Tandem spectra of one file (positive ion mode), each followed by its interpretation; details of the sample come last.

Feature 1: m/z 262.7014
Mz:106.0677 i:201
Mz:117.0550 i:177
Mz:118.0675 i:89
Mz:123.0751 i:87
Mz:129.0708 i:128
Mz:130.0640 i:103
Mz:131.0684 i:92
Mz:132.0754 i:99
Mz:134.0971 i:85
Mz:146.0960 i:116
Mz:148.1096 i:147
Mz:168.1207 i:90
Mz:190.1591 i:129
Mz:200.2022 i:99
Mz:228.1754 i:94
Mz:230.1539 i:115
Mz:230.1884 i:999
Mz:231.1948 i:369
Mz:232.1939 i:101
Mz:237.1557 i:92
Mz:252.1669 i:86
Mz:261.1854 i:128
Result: No annotation. tR 302 s.

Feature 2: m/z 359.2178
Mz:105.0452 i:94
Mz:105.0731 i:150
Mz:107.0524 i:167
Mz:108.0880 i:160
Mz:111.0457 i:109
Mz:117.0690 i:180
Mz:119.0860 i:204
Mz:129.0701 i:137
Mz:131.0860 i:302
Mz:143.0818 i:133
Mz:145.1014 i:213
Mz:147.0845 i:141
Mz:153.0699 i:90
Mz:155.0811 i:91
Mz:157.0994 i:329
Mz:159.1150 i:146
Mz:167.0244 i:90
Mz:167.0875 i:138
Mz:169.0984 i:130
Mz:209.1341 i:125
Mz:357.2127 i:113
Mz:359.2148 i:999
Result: Small ions: 145.1014 C11H13+, 143.0818 C6H11N2O2+, 131.0860 C10H11+, 129.0701 C10H9+, 119.0860 C9H11+, 105.0452 C6H5N2+. tR 348 s.

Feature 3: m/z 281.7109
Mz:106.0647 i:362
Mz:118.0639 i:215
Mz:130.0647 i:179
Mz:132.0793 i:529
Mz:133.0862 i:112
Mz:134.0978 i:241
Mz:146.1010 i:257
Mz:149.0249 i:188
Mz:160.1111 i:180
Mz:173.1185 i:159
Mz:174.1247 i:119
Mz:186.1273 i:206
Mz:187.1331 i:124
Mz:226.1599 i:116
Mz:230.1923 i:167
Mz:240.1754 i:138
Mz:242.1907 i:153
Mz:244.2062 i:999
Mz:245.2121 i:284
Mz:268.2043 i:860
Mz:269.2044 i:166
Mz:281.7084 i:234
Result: Not annotated. tR 264 s.

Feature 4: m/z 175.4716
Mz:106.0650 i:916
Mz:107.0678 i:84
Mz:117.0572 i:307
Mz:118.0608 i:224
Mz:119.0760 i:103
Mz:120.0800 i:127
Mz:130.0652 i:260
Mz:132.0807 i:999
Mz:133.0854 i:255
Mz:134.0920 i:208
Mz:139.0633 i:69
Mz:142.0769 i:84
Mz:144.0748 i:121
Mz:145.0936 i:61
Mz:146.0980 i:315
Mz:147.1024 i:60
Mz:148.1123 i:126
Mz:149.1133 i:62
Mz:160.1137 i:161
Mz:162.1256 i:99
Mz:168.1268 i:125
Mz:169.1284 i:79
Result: No confident match or formula. tR 319 s.

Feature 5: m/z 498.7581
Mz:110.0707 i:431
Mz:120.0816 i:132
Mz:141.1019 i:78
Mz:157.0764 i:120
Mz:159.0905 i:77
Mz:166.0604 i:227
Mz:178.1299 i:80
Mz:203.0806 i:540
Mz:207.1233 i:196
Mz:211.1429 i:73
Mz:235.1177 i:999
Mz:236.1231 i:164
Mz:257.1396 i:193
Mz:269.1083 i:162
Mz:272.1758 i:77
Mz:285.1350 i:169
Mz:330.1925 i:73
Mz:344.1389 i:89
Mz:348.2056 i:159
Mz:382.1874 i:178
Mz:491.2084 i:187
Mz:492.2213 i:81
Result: Small ions: 157.0764 C10H9N2+, 110.0707 C5H8N3+. tR 294 s.

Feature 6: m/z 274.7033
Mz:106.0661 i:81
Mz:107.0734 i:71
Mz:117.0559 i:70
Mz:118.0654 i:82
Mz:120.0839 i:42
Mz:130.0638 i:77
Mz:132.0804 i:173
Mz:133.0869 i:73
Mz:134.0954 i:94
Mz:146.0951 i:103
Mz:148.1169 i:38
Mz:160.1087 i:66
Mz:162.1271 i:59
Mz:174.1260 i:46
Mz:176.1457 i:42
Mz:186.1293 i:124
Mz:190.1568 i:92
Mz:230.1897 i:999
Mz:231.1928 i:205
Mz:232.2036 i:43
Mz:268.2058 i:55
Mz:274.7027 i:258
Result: No annotation. tR 257 s.

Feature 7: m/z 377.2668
Mz:105.0688 i:281
Mz:121.1007 i:237 annotation:C9H13+
Mz:129.0677 i:215
Mz:131.0845 i:223
Mz:137.0602 i:999 annotation:C8H9O2+
Mz:138.9961 i:229
Mz:145.1008 i:296 annotation:C11H13+
Mz:157.0989 i:410
Mz:159.0823 i:238
Mz:171.1154 i:254
Mz:177.1277 i:225 annotation:C12H17O+
Mz:183.1149 i:271
Mz:187.1458 i:278
Mz:201.1641 i:238 annotation:C15H21+
Mz:211.1516 i:278
Mz:229.1603 i:481
Mz:257.1531 i:517
Mz:275.1617 i:373 annotation:C15H24NaO3+
Mz:285.1455 i:398
Mz:303.1598 i:580
Mz:321.1651 i:426
Mz:377.2646 i:226 annotation:precursor
Result: Ion formula probably C21H38NaO4+. tR 396 s.

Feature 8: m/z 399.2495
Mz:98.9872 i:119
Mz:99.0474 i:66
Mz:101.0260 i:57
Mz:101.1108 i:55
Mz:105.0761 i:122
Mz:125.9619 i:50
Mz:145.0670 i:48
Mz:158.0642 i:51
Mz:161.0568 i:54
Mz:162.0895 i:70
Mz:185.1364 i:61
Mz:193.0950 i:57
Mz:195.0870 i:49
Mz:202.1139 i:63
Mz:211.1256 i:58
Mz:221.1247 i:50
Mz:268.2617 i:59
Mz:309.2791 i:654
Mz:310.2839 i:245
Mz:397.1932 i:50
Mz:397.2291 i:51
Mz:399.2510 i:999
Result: Ion formula probably C23H36NaO4+. This ion alone may not settle the call. Some main peaks are unassigned, so the spectrum may be mixed. tR 397 s.

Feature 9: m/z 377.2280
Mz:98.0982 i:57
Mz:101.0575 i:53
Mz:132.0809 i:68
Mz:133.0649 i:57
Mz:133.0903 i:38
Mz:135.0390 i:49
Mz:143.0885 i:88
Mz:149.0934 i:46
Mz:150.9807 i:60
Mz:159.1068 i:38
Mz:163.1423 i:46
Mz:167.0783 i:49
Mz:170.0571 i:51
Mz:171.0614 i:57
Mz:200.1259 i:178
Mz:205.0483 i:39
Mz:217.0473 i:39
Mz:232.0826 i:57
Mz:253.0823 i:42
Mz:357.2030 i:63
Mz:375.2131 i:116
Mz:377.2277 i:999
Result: Small ions: 132.0809 C9H10N+. tR 284 s.

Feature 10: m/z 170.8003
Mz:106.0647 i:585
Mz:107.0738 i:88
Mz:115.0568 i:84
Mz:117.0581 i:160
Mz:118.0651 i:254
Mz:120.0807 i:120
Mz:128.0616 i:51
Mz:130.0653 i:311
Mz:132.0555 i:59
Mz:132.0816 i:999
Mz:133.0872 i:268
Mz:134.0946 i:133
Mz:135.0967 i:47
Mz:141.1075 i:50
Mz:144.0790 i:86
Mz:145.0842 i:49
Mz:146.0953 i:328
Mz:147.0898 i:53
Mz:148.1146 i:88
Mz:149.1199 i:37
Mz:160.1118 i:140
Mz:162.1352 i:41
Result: Unknown. tR 286 s.

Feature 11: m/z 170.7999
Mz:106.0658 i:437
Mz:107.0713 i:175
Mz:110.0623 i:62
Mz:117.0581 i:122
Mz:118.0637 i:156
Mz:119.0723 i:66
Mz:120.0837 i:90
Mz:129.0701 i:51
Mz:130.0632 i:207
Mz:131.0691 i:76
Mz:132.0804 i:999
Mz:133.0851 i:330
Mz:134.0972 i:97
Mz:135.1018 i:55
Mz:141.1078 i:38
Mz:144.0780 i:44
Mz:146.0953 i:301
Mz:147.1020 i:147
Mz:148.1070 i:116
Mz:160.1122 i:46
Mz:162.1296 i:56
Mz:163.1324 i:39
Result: No annotation. tR 284 s.

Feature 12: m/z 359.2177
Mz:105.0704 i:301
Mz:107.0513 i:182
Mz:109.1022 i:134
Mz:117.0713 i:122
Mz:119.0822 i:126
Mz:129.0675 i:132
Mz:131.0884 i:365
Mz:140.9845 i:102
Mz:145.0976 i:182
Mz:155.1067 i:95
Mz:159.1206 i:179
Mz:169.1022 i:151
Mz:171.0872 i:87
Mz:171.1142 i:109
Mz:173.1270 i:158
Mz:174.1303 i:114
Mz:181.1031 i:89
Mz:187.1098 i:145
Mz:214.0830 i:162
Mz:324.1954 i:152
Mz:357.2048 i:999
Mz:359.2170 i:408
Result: Small ions: 171.0872 C6H11N4O2+, 155.1067 C9H15O2+, 145.0976 C6H13N2O2+, 119.0822 C4H11N2O2+, 105.0704 C8H9+. tR 344 s.

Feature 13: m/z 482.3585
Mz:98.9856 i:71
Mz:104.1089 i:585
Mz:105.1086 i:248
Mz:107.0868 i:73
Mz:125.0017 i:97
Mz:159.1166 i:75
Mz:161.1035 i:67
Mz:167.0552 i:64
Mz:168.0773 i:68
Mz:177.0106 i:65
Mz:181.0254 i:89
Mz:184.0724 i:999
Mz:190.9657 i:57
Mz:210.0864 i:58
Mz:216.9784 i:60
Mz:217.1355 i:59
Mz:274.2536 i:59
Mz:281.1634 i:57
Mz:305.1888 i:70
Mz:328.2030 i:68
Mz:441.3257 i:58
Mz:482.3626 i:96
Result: The ion is C24H53NO6P+. A better scan would help confirm this. tR 370 s.

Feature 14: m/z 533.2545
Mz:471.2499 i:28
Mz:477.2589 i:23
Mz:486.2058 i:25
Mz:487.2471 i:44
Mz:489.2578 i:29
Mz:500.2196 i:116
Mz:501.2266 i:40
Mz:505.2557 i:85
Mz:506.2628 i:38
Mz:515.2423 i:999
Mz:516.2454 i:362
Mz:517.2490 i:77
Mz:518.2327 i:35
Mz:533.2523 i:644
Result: Ion formula probably C33H33N4O3+. tR 458 s.

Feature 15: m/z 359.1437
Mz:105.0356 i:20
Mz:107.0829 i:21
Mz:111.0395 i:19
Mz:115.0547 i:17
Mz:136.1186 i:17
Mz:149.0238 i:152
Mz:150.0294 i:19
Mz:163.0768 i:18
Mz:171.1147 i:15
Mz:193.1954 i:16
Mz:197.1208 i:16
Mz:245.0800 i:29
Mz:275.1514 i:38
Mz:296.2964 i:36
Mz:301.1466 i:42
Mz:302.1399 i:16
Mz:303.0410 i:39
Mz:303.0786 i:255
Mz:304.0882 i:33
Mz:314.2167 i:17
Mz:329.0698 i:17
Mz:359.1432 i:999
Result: Small ions: 115.0547 C9H7+. tR 383 s.

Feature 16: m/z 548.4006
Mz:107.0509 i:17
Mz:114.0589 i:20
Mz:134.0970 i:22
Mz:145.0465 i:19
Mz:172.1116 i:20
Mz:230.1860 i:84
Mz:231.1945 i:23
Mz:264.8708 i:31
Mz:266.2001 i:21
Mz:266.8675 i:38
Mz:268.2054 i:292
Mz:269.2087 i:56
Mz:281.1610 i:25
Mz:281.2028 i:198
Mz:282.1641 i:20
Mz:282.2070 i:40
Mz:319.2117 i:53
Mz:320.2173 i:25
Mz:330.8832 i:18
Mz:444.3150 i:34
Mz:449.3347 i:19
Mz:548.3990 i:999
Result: Small ions: 172.1116 C12H14N+, 134.0970 C9H12N+. tR 275 s.

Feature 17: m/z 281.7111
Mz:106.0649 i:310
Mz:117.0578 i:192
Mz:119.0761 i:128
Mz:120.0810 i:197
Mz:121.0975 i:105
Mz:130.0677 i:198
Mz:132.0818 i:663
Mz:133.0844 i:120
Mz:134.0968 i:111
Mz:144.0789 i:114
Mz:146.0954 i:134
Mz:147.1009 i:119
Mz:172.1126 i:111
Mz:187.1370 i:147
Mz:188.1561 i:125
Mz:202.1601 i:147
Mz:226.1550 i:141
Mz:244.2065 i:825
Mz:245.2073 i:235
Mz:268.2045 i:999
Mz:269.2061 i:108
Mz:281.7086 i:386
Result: Unknown. tR 268 s.

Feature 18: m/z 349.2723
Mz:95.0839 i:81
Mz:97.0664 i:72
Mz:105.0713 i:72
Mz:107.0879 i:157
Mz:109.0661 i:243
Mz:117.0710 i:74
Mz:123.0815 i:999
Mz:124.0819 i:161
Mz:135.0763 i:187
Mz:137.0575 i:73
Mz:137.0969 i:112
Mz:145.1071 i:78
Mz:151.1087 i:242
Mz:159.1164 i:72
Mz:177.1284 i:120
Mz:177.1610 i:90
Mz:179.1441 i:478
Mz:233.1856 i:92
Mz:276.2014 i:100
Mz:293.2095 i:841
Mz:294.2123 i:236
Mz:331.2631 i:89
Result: The ion is C22H37O3+. A better scan would help confirm this. tR 447 s.

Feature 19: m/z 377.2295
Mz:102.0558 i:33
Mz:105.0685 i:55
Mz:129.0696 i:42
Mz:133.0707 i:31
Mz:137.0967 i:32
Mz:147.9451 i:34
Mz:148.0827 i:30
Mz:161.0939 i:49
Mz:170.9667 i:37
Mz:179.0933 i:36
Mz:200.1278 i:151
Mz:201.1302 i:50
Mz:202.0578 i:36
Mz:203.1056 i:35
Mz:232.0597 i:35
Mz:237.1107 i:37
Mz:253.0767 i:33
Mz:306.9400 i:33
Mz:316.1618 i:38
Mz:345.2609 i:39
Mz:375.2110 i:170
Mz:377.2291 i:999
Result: Small ions: 137.0967 C9H13O+, 129.0696 C10H9+. tR 285 s.

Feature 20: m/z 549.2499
Mz:421.2366 i:35
Mz:448.2235 i:80
Mz:449.2335 i:46 annotation:C29H29N4O+
Mz:461.2708 i:29 annotation:C31H33N4+
Mz:462.2308 i:29
Mz:463.2469 i:25
Mz:476.2285 i:35
Mz:477.2654 i:673 annotation:C31H33N4O+
Mz:478.2678 i:271
Mz:479.2742 i:39
Mz:490.2329 i:30
Mz:493.2201 i:112
Mz:494.2273 i:47
Mz:503.2444 i:346 annotation:C32H31N4O2+
Mz:504.2059 i:32
Mz:504.2484 i:218
Mz:505.2609 i:446 annotation:C32H33N4O2+
Mz:506.2566 i:174
Mz:521.2537 i:124 annotation:C32H33N4O3+
Mz:522.2554 i:62
Mz:531.2386 i:98 annotation:C33H31N4O3+
Mz:549.2476 i:999 annotation:precursor
Result: C33H33N4O4+; most likely C33H32N4O4 as [M+H]+. No structure assigned. Likely class: Tetrapyrroles and derivatives. tR 463 s.
Candidates for C33H32N4O4 [M+H]+, with the chance of each: C=Cc1c(C)c2cc3nc4c5c6nc(cc7[nH]c(cc1[nH]2)c(C)c7CC)C(C)=C6C(=O)OC5(O)C(=O)CCC4C3C, p=0.35; C=CC1=C(C)c2cc3[nH]c(c4c5[nH]c(cc6nc(cc1n2)C(C)=C6CC)c(C)c5C(=O)OC4=O)C(CCC=O)C3C (in silico), p=0.04; something else, p=0.61

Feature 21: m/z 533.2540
Mz:471.2577 i:46
Mz:477.2564 i:23
Mz:487.2048 i:23
Mz:487.2481 i:48 annotation:C32H31N4O+
Mz:488.2449 i:21
Mz:489.2666 i:25
Mz:500.2206 i:88
Mz:501.2284 i:32
Mz:505.2563 i:85
Mz:506.2639 i:38
Mz:515.2436 i:999 annotation:C33H31N4O2+
Mz:516.2467 i:360
Mz:517.2510 i:56
Mz:518.2375 i:50
Mz:533.2537 i:835 annotation:precursor
Result: Ion formula probably C33H33N4O3+. tR 460 s.

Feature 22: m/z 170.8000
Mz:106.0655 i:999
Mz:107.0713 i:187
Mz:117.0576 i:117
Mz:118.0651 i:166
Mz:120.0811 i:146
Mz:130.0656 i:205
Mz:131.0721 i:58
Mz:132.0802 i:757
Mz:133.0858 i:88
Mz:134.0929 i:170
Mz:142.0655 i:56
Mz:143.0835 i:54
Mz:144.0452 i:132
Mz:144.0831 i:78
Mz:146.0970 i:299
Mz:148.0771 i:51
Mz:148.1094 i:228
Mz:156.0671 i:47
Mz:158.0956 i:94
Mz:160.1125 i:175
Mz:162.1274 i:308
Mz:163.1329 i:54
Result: No confident match or formula. tR 242 s.

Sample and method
Organism listed for the study: Coral
Acquired on: Q Exactive
Title: Coral Organelles
Accession: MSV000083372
